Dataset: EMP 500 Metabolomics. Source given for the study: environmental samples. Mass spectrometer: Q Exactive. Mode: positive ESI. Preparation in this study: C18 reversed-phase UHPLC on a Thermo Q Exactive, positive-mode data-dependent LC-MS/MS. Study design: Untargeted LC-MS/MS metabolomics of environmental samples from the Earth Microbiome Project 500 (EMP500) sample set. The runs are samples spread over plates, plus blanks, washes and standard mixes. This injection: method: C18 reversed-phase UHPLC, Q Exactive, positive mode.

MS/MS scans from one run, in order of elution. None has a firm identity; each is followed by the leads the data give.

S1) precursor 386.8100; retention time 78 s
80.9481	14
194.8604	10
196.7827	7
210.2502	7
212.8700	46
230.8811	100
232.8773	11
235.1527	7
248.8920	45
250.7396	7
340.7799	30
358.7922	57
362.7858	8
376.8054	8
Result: Likely inorganic or metal-containing ion.

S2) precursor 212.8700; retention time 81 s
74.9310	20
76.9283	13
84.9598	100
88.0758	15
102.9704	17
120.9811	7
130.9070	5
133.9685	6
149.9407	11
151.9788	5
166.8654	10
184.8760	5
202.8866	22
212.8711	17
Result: Likely inorganic or metal-containing ion.

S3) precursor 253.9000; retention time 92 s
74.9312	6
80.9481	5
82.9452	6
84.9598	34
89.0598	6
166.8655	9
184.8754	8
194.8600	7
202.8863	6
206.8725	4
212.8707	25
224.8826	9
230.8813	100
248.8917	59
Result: Likely inorganic or metal-containing ion.

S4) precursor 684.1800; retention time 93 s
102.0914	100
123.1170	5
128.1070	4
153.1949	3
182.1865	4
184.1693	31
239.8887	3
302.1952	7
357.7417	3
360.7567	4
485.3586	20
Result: Small ions: 123.1170 C9H15+. Formula candidates: C29H34NO18+ (score 0.34, explains 62%). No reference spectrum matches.

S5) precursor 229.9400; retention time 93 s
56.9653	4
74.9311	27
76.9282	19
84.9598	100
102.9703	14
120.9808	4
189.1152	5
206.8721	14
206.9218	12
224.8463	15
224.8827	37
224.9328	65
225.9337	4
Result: Likely inorganic or metal-containing ion.

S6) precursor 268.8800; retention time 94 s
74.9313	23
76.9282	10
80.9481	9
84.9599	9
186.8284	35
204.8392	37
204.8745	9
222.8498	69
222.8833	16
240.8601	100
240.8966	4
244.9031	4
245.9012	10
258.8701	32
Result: Likely inorganic or metal-containing ion.

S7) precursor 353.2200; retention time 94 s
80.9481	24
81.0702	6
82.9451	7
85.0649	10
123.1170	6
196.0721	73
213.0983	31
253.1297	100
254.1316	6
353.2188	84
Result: Small ions: 123.1170 C9H15+, 81.0702 C6H9+. No confident formula. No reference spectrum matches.

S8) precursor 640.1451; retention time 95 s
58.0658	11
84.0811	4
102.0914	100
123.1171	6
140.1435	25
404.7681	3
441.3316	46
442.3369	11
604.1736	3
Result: Small ions: 140.1435 C9H18N+, 123.1171 C9H15+, 58.0658 C3H8N+. No confident formula. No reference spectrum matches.

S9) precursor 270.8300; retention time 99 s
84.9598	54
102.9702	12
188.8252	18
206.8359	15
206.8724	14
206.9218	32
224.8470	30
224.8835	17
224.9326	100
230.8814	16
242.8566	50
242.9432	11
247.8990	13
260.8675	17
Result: Likely inorganic or metal-containing ion.

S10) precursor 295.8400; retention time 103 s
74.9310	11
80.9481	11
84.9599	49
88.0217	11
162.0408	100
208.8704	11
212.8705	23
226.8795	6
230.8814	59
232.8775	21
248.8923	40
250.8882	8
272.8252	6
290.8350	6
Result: Likely inorganic or metal-containing ion.

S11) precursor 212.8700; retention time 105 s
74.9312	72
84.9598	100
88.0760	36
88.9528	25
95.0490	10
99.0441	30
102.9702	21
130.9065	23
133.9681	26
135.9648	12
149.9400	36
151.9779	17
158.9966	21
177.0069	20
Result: Likely inorganic or metal-containing ion.

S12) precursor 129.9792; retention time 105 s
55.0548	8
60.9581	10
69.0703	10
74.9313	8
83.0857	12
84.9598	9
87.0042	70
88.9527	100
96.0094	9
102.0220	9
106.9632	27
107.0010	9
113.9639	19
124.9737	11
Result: No confident formula. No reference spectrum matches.

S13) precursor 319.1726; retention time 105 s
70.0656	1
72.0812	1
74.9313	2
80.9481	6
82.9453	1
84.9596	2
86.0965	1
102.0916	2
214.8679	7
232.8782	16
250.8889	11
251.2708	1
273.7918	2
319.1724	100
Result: The ion is C13H28NaO7+. Another ion of the same compound would help confirm this.

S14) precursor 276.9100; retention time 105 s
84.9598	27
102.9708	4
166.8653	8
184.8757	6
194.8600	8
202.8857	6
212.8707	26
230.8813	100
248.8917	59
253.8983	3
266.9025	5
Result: Likely inorganic or metal-containing ion.

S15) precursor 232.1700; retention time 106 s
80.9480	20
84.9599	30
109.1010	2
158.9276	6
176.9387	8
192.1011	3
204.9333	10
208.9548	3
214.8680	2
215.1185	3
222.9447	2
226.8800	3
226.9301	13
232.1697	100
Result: The ion is C15H22NO+. A better scan would help confirm this.

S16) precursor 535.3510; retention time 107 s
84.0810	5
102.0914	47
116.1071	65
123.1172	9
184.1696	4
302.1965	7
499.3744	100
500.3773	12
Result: Mass differences fit HCl to 499.3744. Small ions: 123.1172 C9H15+. No confident formula. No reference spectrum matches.

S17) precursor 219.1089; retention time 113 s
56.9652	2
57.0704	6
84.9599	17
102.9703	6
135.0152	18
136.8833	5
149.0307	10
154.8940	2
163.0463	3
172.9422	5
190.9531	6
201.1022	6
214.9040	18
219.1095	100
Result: Mass differences fit C4H8 to 163.0463. Small ions: 57.0704 C4H9+. No confident formula. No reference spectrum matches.

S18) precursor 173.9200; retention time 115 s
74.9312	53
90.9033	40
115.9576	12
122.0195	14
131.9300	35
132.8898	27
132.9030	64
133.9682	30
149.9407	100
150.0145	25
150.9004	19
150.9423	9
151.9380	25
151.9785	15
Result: Likely inorganic or metal-containing ion.

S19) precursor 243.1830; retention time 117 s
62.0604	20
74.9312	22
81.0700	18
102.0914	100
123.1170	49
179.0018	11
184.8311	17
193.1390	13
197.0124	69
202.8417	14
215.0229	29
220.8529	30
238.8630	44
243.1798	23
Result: Small ions: 123.1170 C9H15+, 81.0700 C6H9+, 62.0604 C2H8NO+. No confident formula. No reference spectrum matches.

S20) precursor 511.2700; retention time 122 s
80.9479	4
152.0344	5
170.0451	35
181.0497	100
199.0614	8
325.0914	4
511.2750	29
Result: Best ion formula, uncertain: C21H44NaO12+. Another ion of the same compound would help confirm this.
Peaks:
  511.2750 C21H44NaO12+ (precursor)
  199.0614 C9H11O5+
  181.0497 C9H9O4+

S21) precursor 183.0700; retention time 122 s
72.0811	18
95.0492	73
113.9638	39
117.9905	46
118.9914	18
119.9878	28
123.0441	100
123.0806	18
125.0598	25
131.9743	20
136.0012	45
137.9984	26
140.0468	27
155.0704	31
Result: No confident formula. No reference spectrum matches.

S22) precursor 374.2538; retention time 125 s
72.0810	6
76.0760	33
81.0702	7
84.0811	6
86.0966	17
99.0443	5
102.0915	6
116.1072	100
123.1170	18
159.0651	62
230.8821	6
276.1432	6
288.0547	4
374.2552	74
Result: Best ion formula, uncertain: C19H36NO6+.
Peaks:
  374.2552 C19H36NO6+ (precursor)
  276.1432 C12H22NO6+ (loss of C7H14)
  159.0651 C7H11O4+
  123.1170 C9H15+
  116.1072 C6H14NO+
  102.0915 C5H12NO+
  99.0443 C5H7O2+
  86.0966 C5H12N+
  84.0811 C5H10N+
  81.0702 C6H9+
  76.0760 C3H10NO+
  72.0810 C4H10N+

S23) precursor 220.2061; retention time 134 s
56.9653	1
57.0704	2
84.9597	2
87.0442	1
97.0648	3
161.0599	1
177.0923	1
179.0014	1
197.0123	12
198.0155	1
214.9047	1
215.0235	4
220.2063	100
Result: Small ions: 57.0704 C4H9+. No confident formula. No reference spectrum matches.

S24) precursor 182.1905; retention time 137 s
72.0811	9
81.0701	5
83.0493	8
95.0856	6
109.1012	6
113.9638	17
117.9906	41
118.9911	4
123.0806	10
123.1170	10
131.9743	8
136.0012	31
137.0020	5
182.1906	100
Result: Best ion formula, uncertain: C12H24N+. A better scan would help confirm this.

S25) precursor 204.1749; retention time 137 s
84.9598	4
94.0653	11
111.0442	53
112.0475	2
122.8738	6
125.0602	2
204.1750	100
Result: Best ion formula, uncertain: C14H22N+. A better scan would help confirm this.

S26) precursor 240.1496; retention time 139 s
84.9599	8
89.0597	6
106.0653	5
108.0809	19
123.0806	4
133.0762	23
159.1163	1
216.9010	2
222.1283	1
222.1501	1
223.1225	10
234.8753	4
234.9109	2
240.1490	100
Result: [M+H]+ of C15H17N3; best candidate, uncertain: Ditolylguanidine, Cc1ccccc1N=C(N)Nc1ccccc1C. This spectrum alone may not be enough to confirm it.
Candidates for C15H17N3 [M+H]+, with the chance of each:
  Ditolylguanidine, Cc1ccccc1N=C(N)Nc1ccccc1C 0.65
  not listed 0.35
Peaks:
  240.1490 C15H18N3+ (precursor)
  223.1225 C15H15N2+ (loss of NH3)
  159.1163 C12H15+ (loss of C3H3N3)
  133.0762 C8H9N2+
  108.0809 C7H10N+
  106.0653 C7H8N+

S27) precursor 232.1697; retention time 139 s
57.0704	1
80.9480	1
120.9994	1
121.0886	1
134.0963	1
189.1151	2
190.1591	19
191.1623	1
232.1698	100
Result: Likely formula C15H21NO ([M+H]+, ion C15H22NO+).
Peaks:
  232.1698 C15H22NO+ (precursor)
  190.1591 C13H20N+ (loss of C2H2O)
  189.1151 C12H15NO+•
  134.0963 C9H12N+ (loss of C6H10O)
  57.0704 C4H9+

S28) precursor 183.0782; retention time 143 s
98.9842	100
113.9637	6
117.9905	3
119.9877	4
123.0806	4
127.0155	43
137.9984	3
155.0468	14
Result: Best structure, with high confidence: Triethyl phosphate, CCOP(=O)(OCC)OCC (C6H15O4P, [M+H]+). Likely class: Organic phosphoric acids and derivatives. A better scan would help confirm this.
Candidates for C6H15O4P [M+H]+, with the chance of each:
  Triethyl phosphate, CCOP(=O)(OCC)OCC 0.91
  not listed 0.09
Peaks:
  155.0468 C4H12O4P+ (loss of C2H4)
  127.0155 C2H8O4P+ (loss of C4H8)
  98.9842 H4O4P+ (loss of C6H12)

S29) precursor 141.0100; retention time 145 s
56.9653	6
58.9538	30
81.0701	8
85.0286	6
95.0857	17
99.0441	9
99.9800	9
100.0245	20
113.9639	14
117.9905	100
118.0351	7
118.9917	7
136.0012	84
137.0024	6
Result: No confident formula. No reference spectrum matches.
